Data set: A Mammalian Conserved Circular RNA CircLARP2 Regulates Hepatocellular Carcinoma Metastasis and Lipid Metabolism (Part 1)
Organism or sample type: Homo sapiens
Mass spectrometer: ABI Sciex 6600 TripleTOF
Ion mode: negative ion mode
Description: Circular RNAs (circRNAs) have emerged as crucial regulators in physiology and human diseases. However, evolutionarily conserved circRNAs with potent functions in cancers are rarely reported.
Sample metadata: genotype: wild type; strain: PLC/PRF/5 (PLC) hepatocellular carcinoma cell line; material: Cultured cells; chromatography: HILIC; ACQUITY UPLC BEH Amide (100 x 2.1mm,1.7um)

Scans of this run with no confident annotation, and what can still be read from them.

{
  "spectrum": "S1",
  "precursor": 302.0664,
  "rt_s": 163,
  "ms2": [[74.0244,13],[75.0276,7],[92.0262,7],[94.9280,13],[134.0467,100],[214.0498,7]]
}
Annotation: [M+Cl]- of C10H13N5O4; best candidate, uncertain: Adenosine, Nc1ncnc2c1ncn2C1OC(CO)C(O)C1O.
Ranked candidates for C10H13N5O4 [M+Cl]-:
- 0.66 Adenosine, Nc1ncnc2c1ncn2C1OC(CO)C(O)C1O
- 0.34 not listed
Peak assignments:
- 214.0498 = C7H9ClN5O- (C3H4O3 lost)
- 74.0244 = C2H4NO2-

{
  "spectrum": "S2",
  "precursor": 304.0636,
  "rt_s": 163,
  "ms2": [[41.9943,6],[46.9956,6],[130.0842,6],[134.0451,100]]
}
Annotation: [M+Cl]- of C10H13N5O4; a weak lead is Adenosine, Nc1ncnc2c1ncn2C1OC(CO)C(O)C1O or something close to it. The selected precursor is its M+2 isotope peak.

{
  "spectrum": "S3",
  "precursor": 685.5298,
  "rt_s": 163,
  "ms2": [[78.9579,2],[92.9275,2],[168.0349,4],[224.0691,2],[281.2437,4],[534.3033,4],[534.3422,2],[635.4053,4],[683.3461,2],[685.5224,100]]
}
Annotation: Tentative composition C38H74N2O6P-. A better scan would help confirm this.

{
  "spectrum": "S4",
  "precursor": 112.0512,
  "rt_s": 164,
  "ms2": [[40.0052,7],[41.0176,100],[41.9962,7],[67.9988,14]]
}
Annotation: The ion is C4H6N3O-. A better scan would help confirm this. Much of the strong signal is not assigned to this ion.

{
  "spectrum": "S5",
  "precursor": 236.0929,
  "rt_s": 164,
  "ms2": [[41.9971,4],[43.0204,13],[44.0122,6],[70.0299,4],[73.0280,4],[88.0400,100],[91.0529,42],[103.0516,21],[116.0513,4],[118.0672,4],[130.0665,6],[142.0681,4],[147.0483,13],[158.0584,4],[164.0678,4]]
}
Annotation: Ion C12H14NO4-, likely [M-H]- of C12H15NO4; structure open. A better scan would help confirm this.
Ranked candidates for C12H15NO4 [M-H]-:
- 0.14 N-lactoyl-phenylalanine, CC(O)C(=O)NC(Cc1ccccc1)C(=O)O
- 0.05 2-[(2-methoxyacetyl)amino]-3-phenylpropanoic acid, COCC(=O)NC(Cc1ccccc1)C(=O)O
- 0.81 not listed
Peak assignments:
- 130.0665 = C9H8N- (C3H6O4 lost)
- 118.0672 = C8H8N- (C4H6O4 lost)
- 116.0513 = C8H6N- (C4H8O4 lost)
- 88.0400 = C3H6NO2- (C9H8O2 lost)
- 70.0299 = C3H4NO- (C9H10O3 lost)

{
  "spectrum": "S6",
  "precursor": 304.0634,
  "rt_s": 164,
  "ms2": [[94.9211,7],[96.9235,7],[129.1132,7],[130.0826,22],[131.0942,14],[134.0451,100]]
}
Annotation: [M+Cl]- of C10H13N5O4; a weak lead is Adenosine, Nc1ncnc2c1ncn2C1OC(CO)C(O)C1O or something close to it. The selected precursor is its M+2 isotope peak.

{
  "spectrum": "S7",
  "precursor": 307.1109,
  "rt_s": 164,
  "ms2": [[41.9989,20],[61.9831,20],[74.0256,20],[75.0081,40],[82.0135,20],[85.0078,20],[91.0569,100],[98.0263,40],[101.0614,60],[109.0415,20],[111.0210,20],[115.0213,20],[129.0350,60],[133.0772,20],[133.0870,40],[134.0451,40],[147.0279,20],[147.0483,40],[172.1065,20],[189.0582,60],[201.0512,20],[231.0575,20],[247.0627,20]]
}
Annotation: The ion is C15H19N2O3S-. A better scan would help confirm this.
Peak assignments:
- 189.0582 = C8H13O3S- (C7H6N2 lost)
- 147.0483 = C6H11O2S- (C9H8N2O lost)
- 147.0279 = C9H7S- (C6H12N2O3 lost)
- 133.0772 = C8H9N2- (C7H10O3S lost)
- 129.0350 = C9H5O- (C6H14N2O2S lost)
- 115.0213 = C5H7OS- (C10H12N2O2 lost)
- 111.0210 = C4H3N2O2- (C11H16OS lost)
- 109.0415 = C5H5N2O- (C10H14O2S lost)
- 101.0614 = C5H9O2-
- 75.0081 = C2H3O3-
- 74.0256 = C2H4NO2-
- 41.9989 = CNO-

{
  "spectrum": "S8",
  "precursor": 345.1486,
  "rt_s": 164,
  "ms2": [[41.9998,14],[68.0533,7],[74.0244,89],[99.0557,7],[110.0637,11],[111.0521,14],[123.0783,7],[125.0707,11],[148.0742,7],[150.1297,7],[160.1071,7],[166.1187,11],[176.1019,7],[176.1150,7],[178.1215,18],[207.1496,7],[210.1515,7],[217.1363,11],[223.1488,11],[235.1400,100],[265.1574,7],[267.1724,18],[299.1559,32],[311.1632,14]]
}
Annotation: Tentative composition C15H25N2O5S-.
Peak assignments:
- 311.1632 = C15H23N2O5- (H2S lost)
- 267.1724 = C14H23N2O3- (CH2O2S lost)
- 235.1400 = C14H21NS-•
- 217.1363 = C10H21N2OS- (C5H4O4 lost)
- 210.1515 = C12H20NO2- (C3H5NO3S lost)
- 207.1496 = C12H19N2O- (C3H6O4S lost)
- 150.1297 = C10H16N- (C5H9NO5S lost)
- 125.0707 = C6H9N2O-
- 123.0783 = C3H11N2O3-
- 99.0557 = C4H7N2O-
- 74.0244 = C2H4NO2-
- 41.9998 = CNO-

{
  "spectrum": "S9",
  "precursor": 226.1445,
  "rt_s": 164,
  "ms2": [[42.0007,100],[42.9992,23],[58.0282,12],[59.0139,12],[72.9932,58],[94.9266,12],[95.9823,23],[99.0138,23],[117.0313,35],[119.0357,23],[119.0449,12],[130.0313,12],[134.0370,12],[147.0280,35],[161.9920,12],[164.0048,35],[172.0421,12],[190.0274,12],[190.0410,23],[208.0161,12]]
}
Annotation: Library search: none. No formula scored well. By mass alone: 72.9932 C2HO3-, 59.0139 C2H3O2-.

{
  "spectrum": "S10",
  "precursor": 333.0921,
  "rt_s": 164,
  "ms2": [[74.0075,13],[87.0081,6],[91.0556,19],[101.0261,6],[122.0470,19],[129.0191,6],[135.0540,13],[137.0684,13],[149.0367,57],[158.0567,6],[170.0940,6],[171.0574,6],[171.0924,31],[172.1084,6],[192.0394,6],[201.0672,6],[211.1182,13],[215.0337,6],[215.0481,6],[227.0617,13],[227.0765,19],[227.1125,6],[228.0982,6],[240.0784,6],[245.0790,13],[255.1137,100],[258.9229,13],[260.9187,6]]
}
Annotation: [M-H]- of C16H18N2O4S; a weak lead is Penicillin G, CC1(C)SC2C(NC(=O)Cc3ccccc3)C(=O)N2C1C(=O)O or something close to it. A better scan would help confirm this.
Ranked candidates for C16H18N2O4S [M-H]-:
- 0.67 Penicillin G, CC1(C)SC2C(NC(=O)Cc3ccccc3)C(=O)N2C1C(=O)O
- 0.08 benzylpenicillenic acid, CC(C)(S)C(NC=C1N=C(Cc2ccccc2)OC1=O)C(=O)O
- 0.04 CC1(C)CN2C(=O)C(NC(=O)C(C(=O)O)c3ccccc3)C2S1
- 0.03 CC1(C)SC2C(N)C(=O)N2C1(C(=O)O)C(=O)Cc1ccccc1
- 0.18 not listed
Peak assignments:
- 255.1137 = C15H15N2O2- (CH2O2S lost)
- 227.0765 = C14H13NS-•
- 215.0481 = C8H11N2O3S- (C8H6O lost)
- 215.0337 = C12H7O4- (C4H10N2S lost)
- 201.0672 = C11H9N2O2- (C5H8O2S lost)
- 171.0924 = C11H11N2- (C5H6O4S lost)
- 171.0574 = C10H7N2O- (C6H10O3S lost)
- 149.0367 = C7H5N2O2- (C9H12O2S lost)
- 129.0191 = C5H5O4-
- 122.0470 = C3H8NO4-
- 91.0556 = C7H7-
- 87.0081 = C3H3O3-
- 74.0075 = C2H4NS-

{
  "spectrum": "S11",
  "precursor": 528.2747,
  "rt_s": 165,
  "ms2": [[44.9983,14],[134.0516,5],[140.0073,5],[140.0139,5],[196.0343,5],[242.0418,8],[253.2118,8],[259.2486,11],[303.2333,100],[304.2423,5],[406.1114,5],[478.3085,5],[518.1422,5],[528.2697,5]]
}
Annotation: Ion C26H43NO8P-, likely [M-H]- of C26H44NO8P; structure open. Likely class: Glycerophospholipids. A better scan would help confirm this.
Ranked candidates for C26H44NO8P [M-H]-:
- 0.09 CCCCCC=CCC=CCC=CCC=CCCCC(=O)OC(COC=O)COP(=O)(O)OCCN (in silico)
- 0.04 CCCCCC=CCC=CCC=CCC=CCCCC(=O)OCC(COP(=O)(O)OCCN)OC=O (in silico)
- 0.87 not listed
Peak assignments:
- 528.2697 = C26H43NO8P- (precursor)
- 303.2333 = C20H31O2-
- 242.0418 = C6H13NO7P-
- 44.9983 = CHO2-

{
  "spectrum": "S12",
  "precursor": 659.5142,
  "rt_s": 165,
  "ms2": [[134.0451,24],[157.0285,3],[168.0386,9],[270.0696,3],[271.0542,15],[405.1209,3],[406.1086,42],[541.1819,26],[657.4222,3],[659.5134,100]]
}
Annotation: Tentative composition C36H72N2O6P-. A better scan would help confirm this.

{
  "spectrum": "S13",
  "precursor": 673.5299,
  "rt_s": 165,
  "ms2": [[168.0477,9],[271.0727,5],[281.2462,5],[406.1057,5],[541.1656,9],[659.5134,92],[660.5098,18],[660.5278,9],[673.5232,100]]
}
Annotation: Probably SM 32:1;O2, C37H75N2O6P, as [M-H]-.
Peak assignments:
- 673.5232 = C37H74N2O6P- (precursor)
- 659.5134 = C36H72N2O6P- (CH2 lost)
- 281.2462 = C18H33O2-

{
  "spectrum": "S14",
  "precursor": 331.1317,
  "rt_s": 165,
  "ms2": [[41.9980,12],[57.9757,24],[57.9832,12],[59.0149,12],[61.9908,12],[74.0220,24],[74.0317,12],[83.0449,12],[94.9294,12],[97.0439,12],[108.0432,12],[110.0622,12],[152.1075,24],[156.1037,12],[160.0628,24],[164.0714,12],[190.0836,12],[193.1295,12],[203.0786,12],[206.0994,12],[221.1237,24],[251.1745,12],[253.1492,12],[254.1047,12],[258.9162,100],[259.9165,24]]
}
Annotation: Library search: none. No formula scored well. Neutral losses: SO3 to 251.1745. By mass alone: 156.1037 C8H14NO2-, 110.0622 C6H8NO-, 59.0149 C2H3O2-.

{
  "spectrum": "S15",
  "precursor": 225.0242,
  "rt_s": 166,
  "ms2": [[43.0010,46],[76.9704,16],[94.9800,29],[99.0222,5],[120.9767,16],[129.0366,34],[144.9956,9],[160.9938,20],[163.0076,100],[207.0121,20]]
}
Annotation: Tentative composition C5H6N4NaO5-. This ion alone may not settle the call.

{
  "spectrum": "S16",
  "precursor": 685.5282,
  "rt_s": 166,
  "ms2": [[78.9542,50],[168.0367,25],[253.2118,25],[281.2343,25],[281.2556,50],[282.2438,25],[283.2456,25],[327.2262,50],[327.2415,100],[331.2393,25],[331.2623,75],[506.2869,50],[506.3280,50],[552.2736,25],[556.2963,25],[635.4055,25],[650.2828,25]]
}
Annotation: Tentative composition C38H74N2O6P-. A better scan would help confirm this.

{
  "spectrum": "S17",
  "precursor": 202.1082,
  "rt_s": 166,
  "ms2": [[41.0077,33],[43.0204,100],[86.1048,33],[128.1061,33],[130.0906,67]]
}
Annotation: Tentative composition C9H16NO4-.

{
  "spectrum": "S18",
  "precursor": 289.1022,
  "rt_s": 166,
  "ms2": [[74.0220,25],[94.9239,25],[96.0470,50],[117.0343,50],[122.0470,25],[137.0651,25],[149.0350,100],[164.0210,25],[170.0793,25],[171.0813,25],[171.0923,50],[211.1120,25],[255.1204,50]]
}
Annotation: Tentative composition C15H17N2O2S-. This ion alone may not settle the call.
Peak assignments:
- 211.1120 = C15H15O- (H2N2OS lost)
- 171.0923 = C11H11N2- (C4H6O2S lost)
- 171.0813 = C12H11O- (C3H6N2OS lost)
- 149.0350 = C7H5N2O2- (C8H12S lost)
- 117.0343 = C8H5O- (C7H12N2OS lost)

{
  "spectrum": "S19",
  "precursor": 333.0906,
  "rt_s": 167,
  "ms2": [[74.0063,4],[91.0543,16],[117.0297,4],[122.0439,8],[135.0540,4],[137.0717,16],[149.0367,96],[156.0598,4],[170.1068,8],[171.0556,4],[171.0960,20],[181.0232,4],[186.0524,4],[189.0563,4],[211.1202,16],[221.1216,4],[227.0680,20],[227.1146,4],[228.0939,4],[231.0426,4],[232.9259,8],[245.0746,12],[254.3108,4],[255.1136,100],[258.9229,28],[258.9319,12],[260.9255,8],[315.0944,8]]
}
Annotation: Ion C16H17N2O4S-, likely [M-H]- of C16H18N2O4S; structure open. A better scan would help confirm this.
Ranked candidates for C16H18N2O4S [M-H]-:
- 0.32 benzylpenicillenic acid, CC(C)(S)C(NC=C1N=C(Cc2ccccc2)OC1=O)C(=O)O
- 0.17 Penicillin G, CC1(C)SC2C(NC(=O)Cc3ccccc3)C(=O)N2C1C(=O)O
- 0.06 benzylpenillic acid, CC1(C)SC2C(C(=O)O)N=C(Cc3ccccc3)N2C1C(=O)O
- 0.04 CC1(C)SC(C2N=C(Cc3ccccc3)OC2=O)NC1C(=O)O
- 0.41 not listed
Peak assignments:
- 255.1136 = C15H15N2O2- (CH2O2S lost)
- 245.0746 = C13H13N2OS- (C3H4O3 lost)
- 189.0563 = C11H9O3- (C5H8N2OS lost)
- 171.0556 = C10H7N2O- (C6H10O3S lost)
- 149.0367 = C7H5N2O2- (C9H12O2S lost)
- 137.0717 = C7H9N2O- (C9H8O3S lost)
- 117.0297 = C3H5N2O3-
- 91.0543 = C7H7-
- 74.0063 = C2H4NS-
